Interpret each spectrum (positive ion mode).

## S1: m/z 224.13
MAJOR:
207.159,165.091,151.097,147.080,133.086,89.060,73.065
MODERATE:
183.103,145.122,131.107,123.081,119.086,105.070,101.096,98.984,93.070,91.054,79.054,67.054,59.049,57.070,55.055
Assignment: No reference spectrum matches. Formula: undetermined. Low-mass fragments fit 133.086 C6H13O3+, 131.107 C7H15O2+, 123.081 C8H11O+, 119.086 C9H11+, 105.070 C8H9+, 101.096 C6H13O+, 93.070 C7H9+, 91.054 C7H7+, 89.060 C4H9O2+, 79.054 C6H7+, 73.065 C4H9O+, 67.054 C5H7+, 59.049 C3H7O+, 57.070 C4H9+, 55.055 C4H7+. Possible markers: 133.086 (polyethylene glycol unit), 91.054 (benzyl or tropylium), 89.060 (polyethylene glycol unit). Elutes at 3.9 min.

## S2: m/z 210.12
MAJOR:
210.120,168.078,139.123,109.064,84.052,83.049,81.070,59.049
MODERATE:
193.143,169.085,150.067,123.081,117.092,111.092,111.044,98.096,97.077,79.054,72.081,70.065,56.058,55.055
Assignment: Tentative composition C12H17O3+. The selected precursor is its M+1 isotope peak. (p = 0.60). Elutes at 3.9 min.

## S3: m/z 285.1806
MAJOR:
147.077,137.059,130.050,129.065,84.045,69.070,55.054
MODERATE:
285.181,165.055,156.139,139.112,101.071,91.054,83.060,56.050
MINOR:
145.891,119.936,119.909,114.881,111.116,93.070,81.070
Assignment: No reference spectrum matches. Formula: undetermined. Low-mass fragments fit 156.139 C9H18NO+, 147.077 C5H11N2O3+, 139.112 C9H15O+, 130.050 C5H8NO3+, 129.065 C5H9N2O2+, 101.071 C4H9N2O+, 84.045 C4H6NO+, 83.060 C4H7N2+, 69.070 C5H9+, 56.050 C3H6N+, 55.054 C4H7+. Possible markers: 84.045 (glutamate or glutamine fragment). Elutes at 3.9 min.

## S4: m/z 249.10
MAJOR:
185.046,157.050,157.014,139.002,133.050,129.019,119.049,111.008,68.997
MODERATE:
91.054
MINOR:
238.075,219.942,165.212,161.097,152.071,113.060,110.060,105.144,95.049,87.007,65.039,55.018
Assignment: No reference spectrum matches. Formula: undetermined. Low-mass fragments fit 91.054 C7H7+. Elutes at 3.9 min.

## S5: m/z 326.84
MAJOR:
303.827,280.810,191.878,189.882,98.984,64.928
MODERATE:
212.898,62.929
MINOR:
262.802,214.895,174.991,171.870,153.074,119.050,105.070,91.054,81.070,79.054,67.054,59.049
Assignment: Reads as inorganic or metal-containing ion. (p = 0.80). Elutes at 3.9 min.

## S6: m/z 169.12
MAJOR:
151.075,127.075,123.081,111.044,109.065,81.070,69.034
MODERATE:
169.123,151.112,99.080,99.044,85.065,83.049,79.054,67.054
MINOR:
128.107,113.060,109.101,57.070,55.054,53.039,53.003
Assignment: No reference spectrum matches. Formula: undetermined. Low-mass fragments fit 123.081 C8H11O+, 109.065 C7H9O+, 99.080 C6H11O+. Elutes at 3.9 min.

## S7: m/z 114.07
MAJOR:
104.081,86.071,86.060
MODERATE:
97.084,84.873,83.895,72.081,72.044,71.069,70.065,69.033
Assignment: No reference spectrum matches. Formula: undetermined. Elutes at 3.9 min.

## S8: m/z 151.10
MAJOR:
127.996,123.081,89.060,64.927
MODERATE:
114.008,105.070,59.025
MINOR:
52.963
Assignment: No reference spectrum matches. Formula: undetermined. Low-mass fragments fit 123.081 C8H11O+, 105.070 C8H9+. Elutes at 3.9 min.

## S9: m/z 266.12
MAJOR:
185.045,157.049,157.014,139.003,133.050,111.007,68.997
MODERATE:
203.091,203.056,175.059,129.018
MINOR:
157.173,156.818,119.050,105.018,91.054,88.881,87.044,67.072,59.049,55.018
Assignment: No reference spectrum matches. Formula: undetermined. Elutes at 3.9 min.

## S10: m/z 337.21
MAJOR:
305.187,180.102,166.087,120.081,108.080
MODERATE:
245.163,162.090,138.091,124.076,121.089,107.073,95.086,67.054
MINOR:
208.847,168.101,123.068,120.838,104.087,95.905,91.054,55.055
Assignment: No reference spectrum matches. Formula: undetermined. Low-mass fragments fit 124.076 C7H10NO+, 120.081 C8H10N+, 108.080 C7H10N+, 95.086 C7H11+, 67.054 C5H7+. Possible markers: 120.081 (phenylalanine immonium). Elutes at 3.9 min.

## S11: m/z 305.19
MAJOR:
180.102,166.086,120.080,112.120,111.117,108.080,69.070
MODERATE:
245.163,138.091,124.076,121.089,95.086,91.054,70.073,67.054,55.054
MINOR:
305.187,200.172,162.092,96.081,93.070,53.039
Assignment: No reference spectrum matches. Formula: undetermined. Low-mass fragments fit 111.117 C8H15+, 95.086 C7H11+, 91.054 C7H7+, 69.070 C5H9+, 67.054 C5H7+, 55.054 C4H7+. Elutes at 3.9 min.

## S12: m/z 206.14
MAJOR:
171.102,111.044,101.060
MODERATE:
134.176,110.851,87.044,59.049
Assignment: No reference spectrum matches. Formula: undetermined. Low-mass fragments fit 101.060 C5H9O2+, 87.044 C4H7O2+, 59.049 C3H7O+. Elutes at 3.9 min.

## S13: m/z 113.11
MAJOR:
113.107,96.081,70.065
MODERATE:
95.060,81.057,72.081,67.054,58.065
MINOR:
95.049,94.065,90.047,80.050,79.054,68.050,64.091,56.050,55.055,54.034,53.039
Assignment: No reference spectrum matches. Formula: undetermined. Elutes at 4.0 min.

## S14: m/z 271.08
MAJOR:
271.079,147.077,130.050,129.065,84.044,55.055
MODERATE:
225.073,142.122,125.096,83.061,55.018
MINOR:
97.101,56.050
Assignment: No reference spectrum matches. Formula: undetermined. Low-mass fragments fit 147.077 C5H11N2O3+, 130.050 C5H8NO3+, 129.065 C5H9N2O2+, 125.096 C8H13O+, 84.044 C4H6NO+, 83.061 C4H7N2+, 55.055 C4H7+, 55.018 C3H3O+. Possible markers: 84.044 (glutamate or glutamine fragment). Elutes at 4.0 min.

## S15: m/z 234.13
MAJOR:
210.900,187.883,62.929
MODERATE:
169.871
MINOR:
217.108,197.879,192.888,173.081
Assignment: Reads as inorganic or metal-containing ion. (p = 0.80). Elutes at 4.0 min.

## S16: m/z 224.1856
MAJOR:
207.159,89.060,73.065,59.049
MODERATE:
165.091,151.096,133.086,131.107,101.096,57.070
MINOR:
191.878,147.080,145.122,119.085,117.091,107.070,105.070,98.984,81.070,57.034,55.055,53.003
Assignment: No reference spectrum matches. Formula: undetermined. Elutes at 4.0 min.

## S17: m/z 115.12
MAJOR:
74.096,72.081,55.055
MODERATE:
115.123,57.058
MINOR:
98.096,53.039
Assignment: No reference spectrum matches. Formula: undetermined. Elutes at 4.0 min.

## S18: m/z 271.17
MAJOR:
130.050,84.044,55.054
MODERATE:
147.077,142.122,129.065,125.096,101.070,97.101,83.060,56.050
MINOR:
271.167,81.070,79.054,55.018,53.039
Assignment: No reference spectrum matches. Formula: undetermined. Low-mass fragments fit 125.096 C8H13O+, 97.101 C7H13+, 83.060 C4H7N2+, 56.050 C3H6N+, 55.054 C4H7+. Elutes at 4.0 min.

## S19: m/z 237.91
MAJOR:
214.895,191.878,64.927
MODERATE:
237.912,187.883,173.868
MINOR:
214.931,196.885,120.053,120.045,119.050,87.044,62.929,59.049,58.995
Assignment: Reads as inorganic or metal-containing ion. (p = 0.80). Elutes at 4.0 min.

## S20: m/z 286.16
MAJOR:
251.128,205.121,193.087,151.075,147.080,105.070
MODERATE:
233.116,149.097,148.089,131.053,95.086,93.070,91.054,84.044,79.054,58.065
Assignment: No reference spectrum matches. Formula: undetermined. Low-mass fragments fit 105.070 C8H9+, 95.086 C7H11+, 93.070 C7H9+, 91.054 C7H7+, 84.044 C4H6NO+, 79.054 C6H7+, 58.065 C3H8N+. Elutes at 4.0 min.

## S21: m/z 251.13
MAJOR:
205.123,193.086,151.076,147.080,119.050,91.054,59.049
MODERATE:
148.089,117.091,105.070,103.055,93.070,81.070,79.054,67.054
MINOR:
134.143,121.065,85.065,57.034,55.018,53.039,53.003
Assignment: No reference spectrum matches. Formula: undetermined. Low-mass fragments fit 117.091 C6H13O2+, 105.070 C8H9+, 103.055 C8H7+, 93.070 C7H9+, 91.054 C7H7+, 81.070 C6H9+, 79.054 C6H7+, 67.054 C5H7+, 59.049 C3H7O+. Possible markers: 91.054 (benzyl or tropylium). Elutes at 4.0 min.

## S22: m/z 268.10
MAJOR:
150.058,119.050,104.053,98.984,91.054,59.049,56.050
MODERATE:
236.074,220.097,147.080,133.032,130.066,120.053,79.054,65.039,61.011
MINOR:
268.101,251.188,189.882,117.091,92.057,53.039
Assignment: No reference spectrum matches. Formula: undetermined. Low-mass fragments fit 130.066 C9H8N+, 91.054 C7H7+, 79.054 C6H7+, 65.039 C5H5+, 59.049 C3H7O+, 56.050 C3H6N+. Possible markers: 91.054 (benzyl or tropylium). Elutes at 4.0 min.

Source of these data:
Organism: Homo sapiens
Acquired on: Q Exactive
Smoking: NonSmoker
Method: pHILIC, Q Exactive, positive mode MS/MS
Clinical group: resistant hypertension patients
Material: urine
Extract: chloroform/methanol/water (1:3:1)
Dataset: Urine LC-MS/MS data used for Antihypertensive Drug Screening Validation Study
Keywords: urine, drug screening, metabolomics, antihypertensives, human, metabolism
